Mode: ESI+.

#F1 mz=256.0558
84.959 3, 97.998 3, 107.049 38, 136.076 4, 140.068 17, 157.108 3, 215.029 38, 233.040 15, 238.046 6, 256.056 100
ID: Mass differences fit H2O to 238.046. RT 1.5 min.

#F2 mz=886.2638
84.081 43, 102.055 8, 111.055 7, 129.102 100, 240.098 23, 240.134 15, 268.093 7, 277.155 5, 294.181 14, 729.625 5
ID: Small ions: 129.102 C6H13N2O+, 111.055 C5H7N2O+, 102.055 C4H8NO2+, 84.081 C5H10N+. RT 1.7 min.

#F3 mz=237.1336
65.948 3, 72.081 5, 86.052 4, 87.044 100 <C4H7O2+>, 91.911 5, 158.071 19, 167.057 4, 202.098 7, 220.109 57, 237.134 34 <precursor>
ID: C10H21O6+; most likely C10H20O6 as [M+H]+. No structure assigned. A better scan would help confirm this. Confidence 0.93. RT 2.0 min.
Candidates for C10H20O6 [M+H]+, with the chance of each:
- 2-[2-[2-(2-hydroxyethoxy)ethoxy]ethoxy]ethyl acetate, CC(=O)OCCOCCOCCOCCO (in silico) (0.20)
- none of these (0.80)

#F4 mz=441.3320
58.066 4 <C3H8N+>, 70.066 28 <C4H8N+>, 102.091 100 <C5H12NO+>, 123.117 8 <C9H15+>, 140.144 8 <C9H18N+>, 155.081 4, 249.788 4, 287.970 5, 352.799 5, 441.334 45 <precursor>
ID: C24H45N2O5+; most likely C24H44N2O5 as [M+H]+. No structure assigned. Confidence 0.90. RT 1.9 min.

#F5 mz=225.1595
88.077 6 <C4H10NO+>, 124.039 50 <C6H6NO2+>, 125.107 33 <C7H13N2+>, 185.782 7, 207.113 6, 225.160 100 <precursor>
ID: C12H21N2O2+; most likely C12H20N2O2 as [M+H]+. No structure assigned. Confidence 0.88. RT 1.8 min.

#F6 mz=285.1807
89.060 56, 110.071 10, 124.039 28 <C6H6NO2+>, 133.086 36, 185.129 6 <C9H17N2O2+>, 199.777 6, 239.149 50, 239.295 5, 267.172 7, 285.181 100 <precursor>
ID: Best ion formula, uncertain: C14H25N2O4+. Confidence 0.51. RT 0.9 min.

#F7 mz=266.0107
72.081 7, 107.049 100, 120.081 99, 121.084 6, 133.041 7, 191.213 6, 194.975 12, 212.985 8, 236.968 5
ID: Small ions: 107.049 C7H7O+. RT 1.5 min.

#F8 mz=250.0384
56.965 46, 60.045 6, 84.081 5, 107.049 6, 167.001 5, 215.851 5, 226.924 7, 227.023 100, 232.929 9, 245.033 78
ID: Likely calcium adduct ion: CaC7H15N2O3Cl+. Confidence 0.58. RT 1.5 min.

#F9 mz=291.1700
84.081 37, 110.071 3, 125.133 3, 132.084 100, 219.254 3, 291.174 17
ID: Best ion formula, uncertain: C16H23N2O3+. Some main peaks are unassigned, so the spectrum may be mixed. RT 2.2 min.

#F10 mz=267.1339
56.050 10 <C3H6N+>, 74.060 100 <C3H8NO+>, 120.081 39 <C8H10N+>, 166.086 55 <C9H12NO2+>, 193.017 45, 211.028 32, 221.129 8 <C12H17N2O2+ loss of CH2O2>, 239.023 8, 257.033 12, 267.134 12 <precursor>
ID: Likely H-Thr-Phe-OH, CC(O)C(N)C(=O)NC(Cc1ccccc1)C(=O)O or a close isomer (C13H18N2O4, [M+H]+). Class: Carboxylic acids and derivatives. Confidence 0.89. RT 0.9 min.
Candidates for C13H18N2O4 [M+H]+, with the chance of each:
- H-Thr-Phe-OH, CC(O)C(N)C(=O)NC(Cc1ccccc1)C(=O)O (0.89)
- none of these (0.11)

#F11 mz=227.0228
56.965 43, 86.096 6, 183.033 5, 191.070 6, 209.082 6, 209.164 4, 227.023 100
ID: Mass differences fit CO2 to 183.033. RT 1.5 min.

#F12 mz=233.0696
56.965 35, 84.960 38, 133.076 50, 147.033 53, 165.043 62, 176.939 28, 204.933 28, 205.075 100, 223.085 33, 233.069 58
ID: Likely calcium adduct ion: CaC8H17O5+. Confidence 0.78. RT 1.8 min.

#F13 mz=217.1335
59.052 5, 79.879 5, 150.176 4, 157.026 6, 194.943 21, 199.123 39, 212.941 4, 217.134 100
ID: C13H17N2O+; most likely C13H16N2O as [M+H]+. No structure assigned. RT 1.7 min.

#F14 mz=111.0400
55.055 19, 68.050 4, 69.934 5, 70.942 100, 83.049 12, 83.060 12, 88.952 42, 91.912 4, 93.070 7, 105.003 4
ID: Unknown. RT 1.6 min.

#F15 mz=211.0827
111.019 11 <C4H3N2O2+>, 124.050 10 <C5H6N3O+ loss of C3H5NO2>, 138.066 11 <C6H8N3O+ loss of C2H3NO2>, 151.123 11, 155.069 9, 179.057 7 <C7H7N4O2+ loss of CH4O>, 180.064 100 <C7H8N4O2+•>, 181.072 16 <C7H9N4O2+ loss of CH2O>, 193.134 21, 211.082 42 <precursor>
ID: C8H11N4O3+; most likely C8H10N4O3 as [M+H]+. No structure assigned. Confidence 0.86. RT 1.1 min.
Candidates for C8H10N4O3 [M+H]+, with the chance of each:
- COn1c(=O)c2c(ncn2C)n(C)c1=O (in silico) (0.15)
- 1-methoxy-3,8-dimethyl-7H-purine-2,6-dione, COn1c(=O)c2[nH]c(C)nc2n(C)c1=O (0.07)
- 6-methoxy-1,4-dimethylpyrazolo[4,5-d]pyrimidine-5,7-dione, COn1c(=O)c2c(cnn2C)n(C)c1=O (0.05)
- none of these (0.73)

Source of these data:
Organism or sample type: Homo sapiens
Acquired on: Q Exactive
Preparation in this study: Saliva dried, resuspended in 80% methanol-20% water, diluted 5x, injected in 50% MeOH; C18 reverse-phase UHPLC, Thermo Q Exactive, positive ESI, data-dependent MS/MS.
Time: 19:00 h
Extract: 80% methanol
Material: saliva
Dataset: SEED - Saliva Dataset
